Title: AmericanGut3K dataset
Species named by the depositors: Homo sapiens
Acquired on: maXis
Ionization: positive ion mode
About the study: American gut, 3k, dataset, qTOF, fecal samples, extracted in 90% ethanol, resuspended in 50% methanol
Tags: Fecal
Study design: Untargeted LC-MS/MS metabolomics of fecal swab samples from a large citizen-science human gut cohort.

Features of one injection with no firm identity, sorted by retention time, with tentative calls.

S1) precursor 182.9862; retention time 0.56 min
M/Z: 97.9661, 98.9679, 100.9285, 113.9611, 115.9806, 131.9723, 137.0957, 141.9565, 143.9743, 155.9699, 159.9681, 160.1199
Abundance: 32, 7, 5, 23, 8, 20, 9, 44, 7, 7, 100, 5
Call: Reads as inorganic or metal-containing ion.

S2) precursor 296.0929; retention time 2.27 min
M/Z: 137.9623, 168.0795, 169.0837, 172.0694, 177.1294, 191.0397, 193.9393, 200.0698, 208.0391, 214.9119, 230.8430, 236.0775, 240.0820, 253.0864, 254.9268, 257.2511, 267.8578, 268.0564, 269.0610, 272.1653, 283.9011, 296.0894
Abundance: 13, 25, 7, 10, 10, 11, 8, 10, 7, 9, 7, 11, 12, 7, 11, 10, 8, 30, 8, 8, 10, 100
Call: Ion formula probably C17H14NO4+. A better scan would help confirm this.

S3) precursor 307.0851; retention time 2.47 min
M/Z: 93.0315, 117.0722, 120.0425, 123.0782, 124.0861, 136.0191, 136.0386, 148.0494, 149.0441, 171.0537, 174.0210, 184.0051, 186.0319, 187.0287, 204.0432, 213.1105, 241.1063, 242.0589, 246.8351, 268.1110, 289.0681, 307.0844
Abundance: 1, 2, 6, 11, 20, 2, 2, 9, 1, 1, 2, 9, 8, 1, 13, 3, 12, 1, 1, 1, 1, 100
annotation: -, -, C5H4N4+•, C6H9N3+•, C6H10N3+ loss of C7H5NO3S, -, C7H6NO2+ loss of C6H9N3OS, C7H6N3O+ loss of C6H9NO2S, -, -, C6H8NO3S+ loss of C7H7N3, C7H6NO3S+ loss of C6H9N3, C6H8N3O2S+ loss of C7H7NO, C5H7N4O2S+ loss of C8H8O, C6H10N3O3S+ loss of C7H5N, -, -, C9H12N3O3S+ loss of C4H3N, -, -, -, C13H15N4O3S+ (precursor)
Call: [M+H]+ of C13H14N4O3S; best candidate, uncertain: Cc1cc(C)nc(NS(=O)(=O)c2ccc(NC=O)cc2)n1. Likely class: Benzene and substituted derivatives.
Structure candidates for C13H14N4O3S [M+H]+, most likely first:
  Cc1cc(C)nc(NS(=O)(=O)c2ccc(NC=O)cc2)n1 (0.70)
  not listed (0.30)

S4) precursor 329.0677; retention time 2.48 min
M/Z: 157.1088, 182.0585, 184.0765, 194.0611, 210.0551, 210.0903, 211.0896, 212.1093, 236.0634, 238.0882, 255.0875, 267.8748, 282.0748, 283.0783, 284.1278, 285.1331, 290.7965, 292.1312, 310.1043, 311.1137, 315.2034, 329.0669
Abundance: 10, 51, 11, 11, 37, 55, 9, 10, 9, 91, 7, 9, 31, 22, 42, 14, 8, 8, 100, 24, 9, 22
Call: Ion formula probably C13H14N4NaO3S+. Another ion of the same compound would help confirm this.

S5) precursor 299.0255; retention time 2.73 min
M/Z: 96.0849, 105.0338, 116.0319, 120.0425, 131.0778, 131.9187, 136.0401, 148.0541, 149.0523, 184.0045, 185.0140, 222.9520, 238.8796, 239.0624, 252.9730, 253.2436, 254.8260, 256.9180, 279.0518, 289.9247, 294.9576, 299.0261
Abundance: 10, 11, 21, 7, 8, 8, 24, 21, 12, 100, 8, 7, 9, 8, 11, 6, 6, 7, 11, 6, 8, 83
annotation: -, C7H5O+ loss of C3H6N4O2S2, -, -, -, -, -, -, -, C5H4N4O2S+•, -, -, -, -, C9H5N2O3S2+ loss of CH6N2, -, -, -, -, -, -, C10H11N4O3S2+ (precursor)
Call: Ion formula probably C10H11N4O3S2+.

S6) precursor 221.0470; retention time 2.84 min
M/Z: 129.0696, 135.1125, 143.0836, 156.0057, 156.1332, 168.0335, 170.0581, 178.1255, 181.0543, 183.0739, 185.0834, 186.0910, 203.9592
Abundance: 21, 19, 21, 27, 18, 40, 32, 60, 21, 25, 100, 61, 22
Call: By mass alone: 129.0696 C10H9+. Formula: undetermined. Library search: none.

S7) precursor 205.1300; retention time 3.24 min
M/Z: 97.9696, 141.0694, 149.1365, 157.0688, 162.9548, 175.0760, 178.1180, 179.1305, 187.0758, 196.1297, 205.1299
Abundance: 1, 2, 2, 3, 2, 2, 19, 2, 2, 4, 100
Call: Ion formula probably C10H18N2NaO+. A better scan would help confirm this.

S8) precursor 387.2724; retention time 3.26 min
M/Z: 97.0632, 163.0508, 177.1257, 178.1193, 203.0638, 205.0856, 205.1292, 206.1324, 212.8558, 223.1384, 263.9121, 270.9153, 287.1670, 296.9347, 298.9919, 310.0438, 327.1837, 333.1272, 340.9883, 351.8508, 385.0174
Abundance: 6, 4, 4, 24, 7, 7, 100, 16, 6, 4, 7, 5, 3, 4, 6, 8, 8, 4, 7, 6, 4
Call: Ion formula probably C20H36N4NaO2+. A better scan would help confirm this.

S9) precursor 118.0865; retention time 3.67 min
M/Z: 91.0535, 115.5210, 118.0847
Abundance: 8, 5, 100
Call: Ion formula probably C5H12NO2+. A better scan would help confirm this.

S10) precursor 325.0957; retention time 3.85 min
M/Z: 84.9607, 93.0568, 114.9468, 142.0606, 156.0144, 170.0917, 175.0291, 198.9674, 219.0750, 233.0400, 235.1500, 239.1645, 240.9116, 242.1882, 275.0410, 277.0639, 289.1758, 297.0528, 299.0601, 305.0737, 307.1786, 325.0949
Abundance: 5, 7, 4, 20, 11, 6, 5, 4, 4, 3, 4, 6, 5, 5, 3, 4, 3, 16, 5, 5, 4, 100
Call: Ion formula C13H17N4O4S+; adduct and structure open. A better scan would help confirm this.

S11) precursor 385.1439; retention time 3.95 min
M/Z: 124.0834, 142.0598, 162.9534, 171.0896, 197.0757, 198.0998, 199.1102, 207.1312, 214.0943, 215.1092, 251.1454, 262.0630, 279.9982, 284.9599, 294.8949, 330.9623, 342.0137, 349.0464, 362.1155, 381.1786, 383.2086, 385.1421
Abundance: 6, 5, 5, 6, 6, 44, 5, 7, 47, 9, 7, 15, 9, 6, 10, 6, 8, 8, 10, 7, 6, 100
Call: Ion formula C18H21N6O2S+; adduct and structure open. A better scan would help confirm this.

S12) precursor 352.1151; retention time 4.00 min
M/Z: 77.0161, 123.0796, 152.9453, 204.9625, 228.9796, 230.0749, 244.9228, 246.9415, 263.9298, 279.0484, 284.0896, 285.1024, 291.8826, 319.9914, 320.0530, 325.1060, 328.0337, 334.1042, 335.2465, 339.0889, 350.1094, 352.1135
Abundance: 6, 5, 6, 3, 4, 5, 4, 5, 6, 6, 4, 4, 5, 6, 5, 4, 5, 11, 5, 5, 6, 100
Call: Ion formula probably C18H19NNaO5+. Another ion of the same compound would help confirm this.

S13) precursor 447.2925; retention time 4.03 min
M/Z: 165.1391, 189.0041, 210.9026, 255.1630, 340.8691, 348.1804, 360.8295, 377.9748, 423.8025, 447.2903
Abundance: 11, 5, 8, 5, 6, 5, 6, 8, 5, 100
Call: Ion formula probably C21H44NaO8+. Another ion of the same compound would help confirm this.

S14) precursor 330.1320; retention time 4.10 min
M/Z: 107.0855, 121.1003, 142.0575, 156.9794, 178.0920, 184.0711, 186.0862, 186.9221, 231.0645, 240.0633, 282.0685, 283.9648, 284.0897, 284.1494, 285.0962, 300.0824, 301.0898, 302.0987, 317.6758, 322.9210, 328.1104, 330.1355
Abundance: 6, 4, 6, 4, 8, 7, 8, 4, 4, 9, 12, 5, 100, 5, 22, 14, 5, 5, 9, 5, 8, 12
annotation: C8H11+, C9H13+, -, -, -, -, -, -, C13H11O4+ loss of C5H9NO, -, -, -, C16H14NO4+ loss of C2H6O, -, -, -, -, -, -, -, -, C18H20NO5+ (precursor)
Call: Likely formula C18H19NO5 ([M+H]+, ion C18H20NO5+). A better scan would help confirm this.

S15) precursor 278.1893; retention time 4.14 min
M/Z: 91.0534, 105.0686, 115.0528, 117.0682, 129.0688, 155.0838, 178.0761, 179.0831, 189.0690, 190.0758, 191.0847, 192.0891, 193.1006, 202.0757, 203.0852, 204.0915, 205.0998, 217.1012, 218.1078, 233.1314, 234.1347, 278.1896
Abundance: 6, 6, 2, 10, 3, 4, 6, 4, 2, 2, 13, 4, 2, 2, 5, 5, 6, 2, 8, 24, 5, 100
annotation: C7H7+ loss of C13H17N, -, -, -, C10H9+ loss of C10H15N, -, -, -, -, -, C15H11+ loss of C5H13N, -, C15H13+ loss of C5H11N, -, -, -, C16H13+ loss of C4H11N, -, C17H14+•, C18H17+ loss of C2H7N, -, C20H24N+ (precursor)
Call: Ion formula probably C20H24N+. A better scan would help confirm this.
